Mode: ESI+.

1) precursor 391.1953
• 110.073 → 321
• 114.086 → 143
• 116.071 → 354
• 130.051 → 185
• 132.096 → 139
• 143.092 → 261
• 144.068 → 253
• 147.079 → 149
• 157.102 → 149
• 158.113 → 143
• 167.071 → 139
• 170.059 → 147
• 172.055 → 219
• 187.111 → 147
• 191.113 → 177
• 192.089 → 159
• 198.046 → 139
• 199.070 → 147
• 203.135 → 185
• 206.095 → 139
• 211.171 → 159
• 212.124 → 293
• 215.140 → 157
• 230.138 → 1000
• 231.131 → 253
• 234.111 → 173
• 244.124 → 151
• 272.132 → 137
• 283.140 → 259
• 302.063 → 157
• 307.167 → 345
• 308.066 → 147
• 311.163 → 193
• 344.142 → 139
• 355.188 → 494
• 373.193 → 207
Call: Small ions: 157.102 C12H13+, 143.092 C5H11N4O+, 116.071 C5H10NO2+. Formula: undetermined. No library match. RT 127 s.

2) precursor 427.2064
• 97.027 → 117 <C5H5O2+>
• 102.054 → 119 <C4H8NO2+>
• 116.073 → 135
• 120.081 → 310 <C8H10N+>
• 130.052 → 118 <C8H6N2+•>
• 132.078 → 114
• 140.068 → 124
• 150.090 → 557 <C9H12NO+>
• 162.093 → 139
• 177.052 → 182
• 186.128 → 124 <C13H16N+>
• 198.109 → 435
• 199.105 → 122
• 200.108 → 137
• 202.081 → 190
• 215.139 → 428 <C10H19N2O3+>
• 216.123 → 327 <C10H18NO4+>
• 217.121 → 234 <C14H17O2+>
• 228.095 → 231
• 230.117 → 137 <C14H16NO2+>
• 242.101 → 157 <C11H16NO5+>
• 246.114 → 244 <C17H14N2+•>
• 263.053 → 128
• 264.121 → 634 <C14H18NO4+>
• 265.151 → 192
• 297.155 → 137 <C12H25O8+>
• 314.172 → 263 <C16H26O6+•>
• 341.147 → 322 <C19H21N2O4+ (CH10O4 lost)>
• 342.152 → 137
• 343.163 → 1000 <C19H23N2O4+ (CH8O4 lost)>
• 344.167 → 310
• 346.184 → 123 <C16H28NO7+ (C4H3NO lost)>
• 389.165 → 282
• 391.185 → 529 <C20H27N2O6+ (2 H2O lost)>
• 392.195 → 158 <C20H28N2O6+•>
• 425.100 → 147
Call: Ion C20H31N2O8+, likely [M+H]+ of C20H30N2O8; structure open. This scan alone may not settle the call. RT 135 s.

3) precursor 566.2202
• 90.114 → 136
• 99.048 → 121
• 107.051 → 191
• 110.073 → 127
• 126.055 → 167 <C6H8NO2+>
• 136.061 → 125
• 143.049 → 127 <C10H7O+>
• 150.066 → 121
• 166.057 → 136
• 173.055 → 129
• 181.096 → 140
• 182.124 → 121
• 186.051 → 202 <C9H9NNaO2+>
• 187.009 → 123
• 194.088 → 147
• 202.091 → 138
• 205.055 → 127
• 212.100 → 121
• 216.070 → 138 <C5H14NO8+>
• 261.004 → 121
• 263.141 → 184
• 272.125 → 767 <C14H19NNaO3+>
• 272.174 → 125 <C16H25NaO2+•>
• 273.135 → 175
• 323.206 → 294 <C15H31O7+>
• 327.237 → 129
• 331.161 → 127 <C12H27O10+>
• 341.141 → 151 <C13H25O10+>
• 342.143 → 239 <C18H23NaO5+•>
• 348.120 → 121 <C18H20O7+•>
• 363.193 → 121
• 379.056 → 121
• 434.180 → 1000
• 435.179 → 233
• 448.340 → 121
• 566.224 → 814 <C25H37NNaO12+ precursor>
Call: Best ion formula, uncertain: C25H37NNaO12+. RT 136 s.

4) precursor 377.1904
• 110.070 → 141
• 112.075 → 1000 <C6H10NO+>
• 120.082 → 156
• 122.059 → 204 <C7H8NO+>
• 126.054 → 148 <C6H8NO2+>
• 136.077 → 257
• 140.070 → 196 <C7H10NO2+>
• 142.085 → 190 <C7H12NO2+>
• 144.075 → 145
• 148.104 → 138
• 163.034 → 167 <C4H7N2O5+>
• 178.087 → 131 <C10H12NO2+>
• 181.095 → 139
• 197.029 → 131 <C5H9O8+>
• 200.059 → 184
• 201.132 → 131
• 203.058 → 139 <C11H9NO3+•>
• 214.108 → 204 <C10H16NO4+>
• 214.145 → 179 <C11H20NO3+>
• 215.138 → 305 <C10H19N2O3+>
• 216.149 → 145 <C15H20O+•>
• 218.060 → 166
• 218.098 → 131
• 219.042 → 136
• 224.088 → 162
• 230.091 → 143
• 232.116 → 741
• 233.117 → 156
• 243.110 → 156 <C11H17NO5+•>
• 245.116 → 180 <C15H17O3+>
• 257.150 → 738 <C12H21N2O4+>
• 258.147 → 159
• 337.175 → 160
• 341.169 → 831 <C16H25N2O6+ (2 H2O lost)>
• 361.199 → 143
• 377.193 → 134 <C16H29N2O8+ precursor>
Call: Ion C16H29N2O8+, likely [M+H]+ of C16H28N2O8; structure open. Class: Carboxylic acids and derivatives. This scan alone may not settle the call. RT 150 s.
Candidates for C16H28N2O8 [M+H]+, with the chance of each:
- CC(C)C(NC(=O)C1CCCN1CC1(O)OC(CO)C(O)C1O)C(=O)O (in silico): 0.09
- CC(C)C(NC(=O)C1CCCN1CC(=O)C(O)C(O)C(O)CO)C(=O)O (in silico): 0.05
- something else: 0.86

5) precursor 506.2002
• 102.057 → 78
• 116.071 → 142 <C5H10NO2+>
• 127.038 → 85 <C6H7O3+>
• 130.086 → 83 <C6H12NO2+>
• 133.865 → 79
• 136.074 → 209
• 137.059 → 158 <C8H9O2+>
• 168.066 → 88
• 170.091 → 84
• 173.126 → 711
• 174.133 → 79
• 175.074 → 165 <C11H11O2+>
• 189.119 → 76
• 192.099 → 1000
• 193.099 → 215
• 198.127 → 96 <C14H16N+>
• 201.123 → 461
• 202.130 → 90
• 207.123 → 105 <C9H19O5+>
• 222.082 → 93
• 227.113 → 148 <C8H19O7+>
• 229.113 → 105
• 229.153 → 119
• 230.110 → 83
• 263.135 → 82
• 267.106 → 92 <C10H19O8+>
• 283.123 → 83
• 299.127 → 177 <C18H19O4+>
• 316.152 → 168 <C18H22NO4+>
• 324.163 → 80 <C13H26NO8+>
• 328.117 → 286 <C18H18NO5+>
• 330.168 → 665 <C19H24NO4+>
• 331.167 → 127 <C23H23O2+>
• 368.130 → 218
• 486.240 → 82
• 506.204 → 226 <C25H32NO10+ precursor>
Call: Ion C25H32NO10+, likely [M+H]+ of C25H31NO10; structure open. This scan alone may not settle the call. RT 156 s.

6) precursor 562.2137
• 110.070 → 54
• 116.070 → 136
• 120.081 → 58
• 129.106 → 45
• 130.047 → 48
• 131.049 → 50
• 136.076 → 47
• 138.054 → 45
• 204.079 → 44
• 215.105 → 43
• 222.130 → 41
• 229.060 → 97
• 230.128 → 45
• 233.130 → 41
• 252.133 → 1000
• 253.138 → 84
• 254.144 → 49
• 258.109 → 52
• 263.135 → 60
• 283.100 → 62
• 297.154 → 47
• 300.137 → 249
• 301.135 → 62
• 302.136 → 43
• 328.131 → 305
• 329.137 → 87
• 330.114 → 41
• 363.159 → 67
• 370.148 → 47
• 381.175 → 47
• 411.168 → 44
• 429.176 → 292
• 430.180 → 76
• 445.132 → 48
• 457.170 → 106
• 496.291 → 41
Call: Small ions: 120.081 C8H10N+, 116.070 C5H10NO2+. Formula: undetermined. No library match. RT 157 s.

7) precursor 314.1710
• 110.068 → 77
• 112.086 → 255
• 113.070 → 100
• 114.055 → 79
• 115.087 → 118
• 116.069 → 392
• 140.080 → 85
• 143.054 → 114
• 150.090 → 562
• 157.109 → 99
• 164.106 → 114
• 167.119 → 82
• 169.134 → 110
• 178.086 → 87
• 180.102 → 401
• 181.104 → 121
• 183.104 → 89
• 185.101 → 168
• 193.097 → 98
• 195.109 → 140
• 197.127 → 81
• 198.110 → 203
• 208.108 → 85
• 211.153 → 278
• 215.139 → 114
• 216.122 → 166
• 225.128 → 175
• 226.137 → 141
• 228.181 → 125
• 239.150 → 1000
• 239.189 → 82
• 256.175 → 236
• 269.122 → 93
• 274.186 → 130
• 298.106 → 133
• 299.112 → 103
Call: Small ions: 116.069 C5H10NO2+, 115.087 C5H11N2O+, 114.055 C5H8NO2+, 113.070 C5H9N2O+. Formula: undetermined. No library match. RT 159 s.

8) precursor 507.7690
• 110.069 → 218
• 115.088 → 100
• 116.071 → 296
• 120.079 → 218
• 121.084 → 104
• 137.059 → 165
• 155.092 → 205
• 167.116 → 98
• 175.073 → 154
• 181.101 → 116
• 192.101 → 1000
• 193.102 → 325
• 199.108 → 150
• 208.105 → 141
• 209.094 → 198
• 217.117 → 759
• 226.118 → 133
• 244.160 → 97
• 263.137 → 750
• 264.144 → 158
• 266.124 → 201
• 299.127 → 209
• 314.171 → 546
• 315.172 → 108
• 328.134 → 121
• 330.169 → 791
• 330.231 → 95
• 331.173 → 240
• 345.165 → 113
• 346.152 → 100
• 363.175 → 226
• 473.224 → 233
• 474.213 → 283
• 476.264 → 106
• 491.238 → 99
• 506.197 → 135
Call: Small ions: 116.071 C5H10NO2+. Formula: undetermined. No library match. RT 168 s.

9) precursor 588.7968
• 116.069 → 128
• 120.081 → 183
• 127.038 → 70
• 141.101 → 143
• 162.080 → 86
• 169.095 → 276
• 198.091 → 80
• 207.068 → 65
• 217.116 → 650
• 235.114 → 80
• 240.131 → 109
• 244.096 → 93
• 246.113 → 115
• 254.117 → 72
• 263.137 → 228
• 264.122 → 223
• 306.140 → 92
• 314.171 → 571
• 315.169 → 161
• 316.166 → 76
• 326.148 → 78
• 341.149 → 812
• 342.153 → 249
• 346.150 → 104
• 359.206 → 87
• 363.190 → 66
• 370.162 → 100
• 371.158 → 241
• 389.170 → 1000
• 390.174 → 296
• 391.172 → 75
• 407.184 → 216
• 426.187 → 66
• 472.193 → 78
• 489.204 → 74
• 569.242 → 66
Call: Small ions: 120.081 C8H10N+, 116.069 C5H10NO2+. Formula: undetermined. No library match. RT 172 s.

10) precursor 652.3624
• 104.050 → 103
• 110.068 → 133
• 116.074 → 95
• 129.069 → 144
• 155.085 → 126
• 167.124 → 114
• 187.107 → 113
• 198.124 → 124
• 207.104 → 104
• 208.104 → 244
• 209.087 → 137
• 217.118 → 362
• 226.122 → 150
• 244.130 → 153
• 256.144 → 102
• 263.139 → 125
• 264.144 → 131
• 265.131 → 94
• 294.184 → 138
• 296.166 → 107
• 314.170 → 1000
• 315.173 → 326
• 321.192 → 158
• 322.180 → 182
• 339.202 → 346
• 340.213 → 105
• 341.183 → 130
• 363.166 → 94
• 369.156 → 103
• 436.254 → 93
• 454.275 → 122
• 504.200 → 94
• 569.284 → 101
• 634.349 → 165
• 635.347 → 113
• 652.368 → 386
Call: Precursor loses H2O to 634.349. Small ions: 155.085 C12H11+, 129.069 C10H9+, 104.050 C7H6N+. Formula: undetermined. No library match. RT 177 s.

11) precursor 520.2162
• 110.071 → 153
• 112.073 → 151
• 120.083 → 186
• 143.048 → 123 <C10H7O+>
• 147.073 → 128
• 151.073 → 220
• 173.090 → 154
• 175.082 → 139
• 183.148 → 142
• 192.101 → 1000 <C11H14NO2+>
• 194.117 → 152 <C11H16NO2+>
• 195.020 → 119
• 195.109 → 129
• 196.097 → 147 <C10H14NO3+>
• 198.116 → 123
• 199.106 → 123
• 212.132 → 213
• 214.106 → 353 <C10H16NO4+>
• 216.116 → 130
• 217.118 → 243
• 224.087 → 127
• 225.161 → 123
• 230.137 → 131 <C11H20NO4+>
• 232.117 → 358 <C10H18NO5+>
• 248.129 → 131 <C14H18NO3+>
• 263.135 → 179
• 264.125 → 119
• 307.130 → 132
• 313.148 → 139 <C12H25O9+>
• 314.170 → 214 <C16H26O6+•>
• 344.182 → 627
• 368.141 → 235 <C25H20O3+•>
• 454.157 → 119
• 468.208 → 146
• 486.223 → 184
• 520.218 → 144 <C26H34NO10+ precursor>
Call: Best ion formula, uncertain: C26H34NO10+. RT 177 s.

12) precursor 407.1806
• 110.071 → 189
• 120.079 → 204
• 130.090 → 129
• 156.073 → 120
• 164.106 → 884 <C10H14NO+>
• 165.112 → 136
• 168.101 → 127 <C9H14NO2+>
• 169.069 → 108
• 169.102 → 90
• 175.118 → 96
• 178.121 → 166
• 179.092 → 103 <C7H15O5+>
• 194.117 → 159 <C11H16NO2+>
• 196.133 → 224 <C11H18NO2+>
• 201.121 → 87
• 210.112 → 244 <C11H16NO3+>
• 212.128 → 457 <C11H18NO3+>
• 213.129 → 124
• 214.145 → 140 <C14H18N2+•>
• 229.092 → 90
• 230.138 → 1000 <C11H20NO4+>
• 231.140 → 101
• 245.185 → 121
• 255.168 → 99
• 258.134 → 161 <C12H20NO5+>
• 263.136 → 97
• 277.189 → 192 <C16H25N2O2+>
• 323.196 → 953 <C17H27N2O4+ (C3O3 lost)>
• 324.197 → 243
• 325.206 → 210
• 328.155 → 98 <C19H22NO4+ (CH5NO3 lost)>
• 329.158 → 108 <C16H25O7+ (C4H2N2 lost)>
• 339.217 → 109
• 353.205 → 214
• 371.215 → 358
• 372.214 → 146
Call: Best ion formula, uncertain: C20H27N2O7+. Another ion of the same compound would help confirm this. RT 178 s.

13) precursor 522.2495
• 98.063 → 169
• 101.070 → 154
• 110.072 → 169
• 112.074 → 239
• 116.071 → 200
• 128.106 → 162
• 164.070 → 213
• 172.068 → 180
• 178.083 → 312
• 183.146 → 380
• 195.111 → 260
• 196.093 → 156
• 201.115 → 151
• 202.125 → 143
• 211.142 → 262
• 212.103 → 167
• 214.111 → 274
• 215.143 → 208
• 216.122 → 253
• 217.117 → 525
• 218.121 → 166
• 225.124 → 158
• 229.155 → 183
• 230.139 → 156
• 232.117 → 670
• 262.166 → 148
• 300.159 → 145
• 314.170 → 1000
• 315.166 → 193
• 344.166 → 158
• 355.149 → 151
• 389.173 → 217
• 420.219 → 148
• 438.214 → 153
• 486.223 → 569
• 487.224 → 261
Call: Small ions: 116.071 C5H10NO2+, 101.070 C4H9N2O+. Formula: undetermined. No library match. RT 180 s.

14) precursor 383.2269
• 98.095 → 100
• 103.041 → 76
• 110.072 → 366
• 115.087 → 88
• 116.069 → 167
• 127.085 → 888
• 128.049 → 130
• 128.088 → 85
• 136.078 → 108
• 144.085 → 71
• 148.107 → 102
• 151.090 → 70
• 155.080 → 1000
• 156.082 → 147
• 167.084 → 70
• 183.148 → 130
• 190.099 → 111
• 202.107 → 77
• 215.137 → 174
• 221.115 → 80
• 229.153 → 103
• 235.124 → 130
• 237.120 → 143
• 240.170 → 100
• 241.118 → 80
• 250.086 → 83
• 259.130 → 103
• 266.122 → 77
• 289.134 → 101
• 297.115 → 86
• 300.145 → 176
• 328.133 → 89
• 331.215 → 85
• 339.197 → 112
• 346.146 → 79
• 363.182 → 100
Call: Small ions: 148.107 C5H14N3O2+, 128.049 C9H6N+, 115.087 C5H11N2O+. Formula: undetermined. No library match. RT 182 s.

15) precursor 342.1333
• 110.073 → 133
• 116.065 → 100
• 137.061 → 298
• 143.049 → 160 <C10H7O+>
• 146.060 → 109 <C9H8NO+>
• 149.061 → 104 <C9H9O2+>
• 162.087 → 94
• 165.053 → 177 <C9H9O3+>
• 175.073 → 316
• 176.071 → 869 <C10H10NO2+>
• 177.079 → 574 <C10H11NO2+•>
• 178.083 → 175
• 179.083 → 115
• 192.102 → 135 <C11H14NO2+>
• 194.080 → 135 <C10H12NO3+>
• 208.085 → 101
• 235.076 → 377 <C16H11O2+>
• 236.086 → 117
• 253.085 → 96 <C16H13O3+ (C3H7NO2 lost)>
• 255.061 → 94
• 263.070 → 307 <C17H11O3+ (C2H9NO2 lost)>
• 267.066 → 109 <C16H11O4+ (C3H9NO lost)>
• 269.120 → 107
• 272.135 → 94
• 280.096 → 113 <C17H14NO3+ (C2H6O2 lost)>
• 283.097 → 116 <C17H15O4+ (C2H5NO lost)>
• 298.156 → 105
• 299.091 → 93 <C17H15O5+ (C2H5N lost)>
• 301.138 → 146
• 308.083 → 94
• 309.094 → 94
• 311.094 → 110
• 314.144 → 103
• 324.120 → 134 <C19H18NO4+ (H2O lost)>
• 325.131 → 146 <C19H19NO4+•>
• 342.132 → 1000 <C19H20NO5+ precursor>
Call: [M+H]+ of C19H19NO5; best candidate, uncertain: CN1CCc2cc(O)c(O)cc2C(=O)Cc2ccc3c(c2C1)OCO3. RT 183 s.
Candidates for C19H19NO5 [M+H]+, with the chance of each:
- CN1CCc2cc(O)c(O)cc2C(=O)Cc2ccc3c(c2C1)OCO3: 0.67
- something else: 0.33

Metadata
Listed for the study as a whole: Homo sapiens, Rattus norvegicus
MS platform: maXis
Preparation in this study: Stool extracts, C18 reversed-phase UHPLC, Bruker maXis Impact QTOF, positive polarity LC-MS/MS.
Sample: material: stool; method: C18 RP-UHPLC, positive mode, Bruker maXis Impact
Data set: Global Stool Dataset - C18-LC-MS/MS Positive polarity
Keywords: Stool
MassIVE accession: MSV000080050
